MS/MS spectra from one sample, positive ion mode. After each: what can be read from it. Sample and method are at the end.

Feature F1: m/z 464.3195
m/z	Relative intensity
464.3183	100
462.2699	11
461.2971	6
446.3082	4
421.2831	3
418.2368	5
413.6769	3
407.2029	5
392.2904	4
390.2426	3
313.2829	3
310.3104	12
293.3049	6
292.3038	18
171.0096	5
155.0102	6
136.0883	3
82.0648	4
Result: Neutral losses: H2O to 446.3082. Low-mass fragments fit 82.0648 C5H8N+. No formula scored well. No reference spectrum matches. Eluted at 385 s.

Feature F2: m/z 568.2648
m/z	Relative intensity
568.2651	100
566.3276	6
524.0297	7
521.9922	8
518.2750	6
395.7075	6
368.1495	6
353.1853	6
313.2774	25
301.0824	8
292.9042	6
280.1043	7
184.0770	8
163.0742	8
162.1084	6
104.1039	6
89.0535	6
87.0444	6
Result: Low-mass fragments fit 87.0444 C4H7O2+. No formula scored well. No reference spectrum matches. Eluted at 385 s.

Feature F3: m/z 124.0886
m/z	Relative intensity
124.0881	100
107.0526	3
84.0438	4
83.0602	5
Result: Ion formula probably C6H10N3+. A better scan would help confirm this. Eluted at 386 s.

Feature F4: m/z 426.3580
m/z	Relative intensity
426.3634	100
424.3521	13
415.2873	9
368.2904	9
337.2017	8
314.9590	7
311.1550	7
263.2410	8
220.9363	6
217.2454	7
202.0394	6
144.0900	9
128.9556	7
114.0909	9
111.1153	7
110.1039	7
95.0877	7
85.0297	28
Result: Low-mass fragments fit 85.0297 C4H5O2+. No formula scored well. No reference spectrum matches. Eluted at 387 s.

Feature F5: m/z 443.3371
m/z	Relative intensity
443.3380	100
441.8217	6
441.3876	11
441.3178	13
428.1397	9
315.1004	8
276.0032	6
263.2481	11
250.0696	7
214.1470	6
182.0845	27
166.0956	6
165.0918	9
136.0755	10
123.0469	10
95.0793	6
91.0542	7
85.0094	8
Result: Ion formula probably C23H48NaO6+. This ion alone may not settle the call. Eluted at 389 s.

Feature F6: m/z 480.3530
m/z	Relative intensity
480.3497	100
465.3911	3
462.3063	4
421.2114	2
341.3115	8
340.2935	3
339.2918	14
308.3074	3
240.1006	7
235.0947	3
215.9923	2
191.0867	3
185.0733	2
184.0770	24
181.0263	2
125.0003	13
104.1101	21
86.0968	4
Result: Low-mass fragments fit 86.0968 C5H12N+. No formula scored well. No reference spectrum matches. Eluted at 390 s.

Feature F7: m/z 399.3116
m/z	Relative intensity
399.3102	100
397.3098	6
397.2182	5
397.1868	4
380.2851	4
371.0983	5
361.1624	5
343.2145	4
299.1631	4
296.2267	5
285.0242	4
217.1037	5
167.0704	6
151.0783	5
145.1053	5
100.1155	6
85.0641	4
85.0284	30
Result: Ion formula probably C21H44NaO5+. This ion alone may not settle the call. Eluted at 391 s.

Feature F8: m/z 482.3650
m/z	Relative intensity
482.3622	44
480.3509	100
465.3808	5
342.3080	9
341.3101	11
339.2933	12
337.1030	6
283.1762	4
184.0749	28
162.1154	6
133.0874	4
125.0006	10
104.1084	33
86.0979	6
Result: Composition C24H53NO6P+; not identified further. A better scan would help confirm this. Eluted at 391 s.

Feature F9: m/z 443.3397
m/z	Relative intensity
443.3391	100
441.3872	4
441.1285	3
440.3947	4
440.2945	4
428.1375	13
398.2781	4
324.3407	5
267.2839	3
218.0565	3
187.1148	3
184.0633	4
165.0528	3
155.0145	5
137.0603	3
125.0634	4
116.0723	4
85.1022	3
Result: Neutral losses: C2H7N to 398.2781. Low-mass fragments fit 85.1022 C6H13+. No formula scored well. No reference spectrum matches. Eluted at 393 s.

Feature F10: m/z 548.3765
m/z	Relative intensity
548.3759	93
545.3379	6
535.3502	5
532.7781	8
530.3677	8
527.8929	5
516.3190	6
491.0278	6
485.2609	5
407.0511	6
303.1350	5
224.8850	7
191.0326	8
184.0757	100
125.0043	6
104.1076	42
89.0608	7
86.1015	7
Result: Probably LPC 20:2, C28H54NO7P, as [M+H]+. (p = 0.76). Eluted at 393 s.
Peak assignments: 548.3759 C28H55NO7P+ precursor; 303.1350 C14H24O5P+; 184.0757 C12H10NO+; 104.1076 C5H14NO+

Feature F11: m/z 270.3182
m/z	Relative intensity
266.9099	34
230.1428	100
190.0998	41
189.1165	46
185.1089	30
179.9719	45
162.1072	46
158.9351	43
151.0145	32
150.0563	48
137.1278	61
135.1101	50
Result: Composition C18H40N+; not identified further. A better scan would help confirm this. Eluted at 393 s.

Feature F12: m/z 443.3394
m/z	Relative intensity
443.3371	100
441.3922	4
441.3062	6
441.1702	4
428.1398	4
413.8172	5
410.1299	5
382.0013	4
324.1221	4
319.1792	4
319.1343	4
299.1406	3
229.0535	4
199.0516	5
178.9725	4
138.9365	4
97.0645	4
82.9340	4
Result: Ion formula probably C23H48NaO6+. This ion alone may not settle the call. Eluted at 394 s.

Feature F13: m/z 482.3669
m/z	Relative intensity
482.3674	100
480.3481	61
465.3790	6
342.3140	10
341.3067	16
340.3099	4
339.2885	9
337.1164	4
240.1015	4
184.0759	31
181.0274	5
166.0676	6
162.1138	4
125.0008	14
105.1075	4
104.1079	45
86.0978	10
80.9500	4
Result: Low-mass fragments fit 104.1079 C5H14NO+, 86.0978 C5H12N+. No formula scored well. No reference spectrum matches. Eluted at 394 s.

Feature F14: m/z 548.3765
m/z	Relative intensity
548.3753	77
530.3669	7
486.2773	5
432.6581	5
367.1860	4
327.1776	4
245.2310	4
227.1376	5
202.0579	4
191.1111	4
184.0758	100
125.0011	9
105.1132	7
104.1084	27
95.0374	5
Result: A weak lead: LPC 20:2, C28H54NO7P, [M+H]+. (p = 0.60). Eluted at 394 s.
Peak assignments: 548.3753 C28H55NO7P+ precursor; 367.1860 C16H32O7P+; 184.0758 C12H10NO+; 125.0011 C2H6O4P+; 104.1084 C5H14NO+

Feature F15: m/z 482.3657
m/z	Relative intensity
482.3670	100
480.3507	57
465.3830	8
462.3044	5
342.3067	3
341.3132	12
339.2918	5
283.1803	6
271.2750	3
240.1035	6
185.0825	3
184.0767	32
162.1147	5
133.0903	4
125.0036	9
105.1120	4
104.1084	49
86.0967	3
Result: Low-mass fragments fit 104.1084 C5H14NO+, 86.0967 C5H12N+. No formula scored well. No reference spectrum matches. Eluted at 395 s.

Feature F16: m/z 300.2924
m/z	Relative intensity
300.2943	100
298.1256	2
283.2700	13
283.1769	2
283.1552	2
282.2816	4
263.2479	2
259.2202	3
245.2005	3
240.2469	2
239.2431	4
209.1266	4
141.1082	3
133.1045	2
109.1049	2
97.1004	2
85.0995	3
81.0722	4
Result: Neutral losses: H2O to 282.2816. Low-mass fragments fit 97.1004 C7H13+. No formula scored well. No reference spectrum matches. Eluted at 398 s.

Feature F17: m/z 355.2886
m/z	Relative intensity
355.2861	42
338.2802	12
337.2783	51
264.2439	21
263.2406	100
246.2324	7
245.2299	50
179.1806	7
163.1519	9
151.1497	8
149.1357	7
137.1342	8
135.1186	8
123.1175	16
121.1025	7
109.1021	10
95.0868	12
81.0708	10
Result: Composition C21H39O4+; not identified further. A better scan would help confirm this. Eluted at 399 s.

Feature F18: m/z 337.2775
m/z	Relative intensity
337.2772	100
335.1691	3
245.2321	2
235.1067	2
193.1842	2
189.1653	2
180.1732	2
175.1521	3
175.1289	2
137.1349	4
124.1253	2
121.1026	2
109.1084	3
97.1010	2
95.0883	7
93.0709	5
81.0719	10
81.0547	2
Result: Low-mass fragments fit 97.1010 C7H13+, 93.0709 C7H9+. No formula scored well. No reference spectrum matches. Eluted at 401 s.

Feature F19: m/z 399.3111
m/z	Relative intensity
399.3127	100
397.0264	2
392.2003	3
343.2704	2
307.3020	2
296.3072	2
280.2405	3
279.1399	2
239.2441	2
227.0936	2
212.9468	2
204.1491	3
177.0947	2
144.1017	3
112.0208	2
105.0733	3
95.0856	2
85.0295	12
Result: Low-mass fragments fit 95.0856 C7H11+, 85.0295 C4H5O2+. No formula scored well. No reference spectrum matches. Eluted at 403 s.

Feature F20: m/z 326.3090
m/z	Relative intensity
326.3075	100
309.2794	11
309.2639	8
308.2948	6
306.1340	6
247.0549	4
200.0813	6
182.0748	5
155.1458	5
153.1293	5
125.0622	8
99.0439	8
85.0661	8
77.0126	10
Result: Likely formula C20H39NO2 ([M+H]+, ion C20H40NO2+). Eluted at 409 s.

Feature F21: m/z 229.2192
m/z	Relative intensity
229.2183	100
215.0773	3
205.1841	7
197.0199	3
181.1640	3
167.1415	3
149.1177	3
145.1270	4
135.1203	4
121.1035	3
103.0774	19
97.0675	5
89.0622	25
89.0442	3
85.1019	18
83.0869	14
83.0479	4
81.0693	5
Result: Likely formula C14H28O2 ([M+H]+, ion C14H29O2+). Eluted at 409 s.

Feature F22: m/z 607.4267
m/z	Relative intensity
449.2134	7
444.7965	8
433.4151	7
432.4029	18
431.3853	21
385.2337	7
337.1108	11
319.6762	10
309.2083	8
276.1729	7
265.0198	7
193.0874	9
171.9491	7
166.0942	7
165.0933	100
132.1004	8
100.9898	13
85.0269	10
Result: Ion formula probably C35H59O8+. A better scan would help confirm this. Much of the strong signal is not assigned to this ion. Eluted at 415 s.

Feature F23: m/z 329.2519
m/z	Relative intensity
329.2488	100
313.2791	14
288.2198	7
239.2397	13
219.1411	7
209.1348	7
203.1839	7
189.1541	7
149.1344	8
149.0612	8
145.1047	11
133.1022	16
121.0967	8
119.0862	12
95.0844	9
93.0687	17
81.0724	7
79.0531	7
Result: Ion formula probably C22H33O2+. Eluted at 421 s.

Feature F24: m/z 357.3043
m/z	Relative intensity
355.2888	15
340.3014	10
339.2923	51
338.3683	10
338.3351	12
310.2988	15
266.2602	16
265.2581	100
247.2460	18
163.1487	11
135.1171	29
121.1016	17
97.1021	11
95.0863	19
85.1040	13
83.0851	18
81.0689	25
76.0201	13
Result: Composition C21H41O4+; not identified further. Eluted at 424 s.

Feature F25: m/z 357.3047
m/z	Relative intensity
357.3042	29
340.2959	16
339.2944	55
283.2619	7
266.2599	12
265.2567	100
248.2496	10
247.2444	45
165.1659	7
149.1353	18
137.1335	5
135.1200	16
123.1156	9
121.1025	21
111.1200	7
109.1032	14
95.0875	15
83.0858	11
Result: Composition C21H41O4+; not identified further. A better scan would help confirm this. Eluted at 425 s.

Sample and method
Source: Homo sapiens
Instrument: impact
Method: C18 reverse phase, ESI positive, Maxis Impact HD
Extract: ethanol-water (9:1)
Time: day 0
Material: feces
Clinical group: healthy
Title: Malawi Legume Study
MassIVE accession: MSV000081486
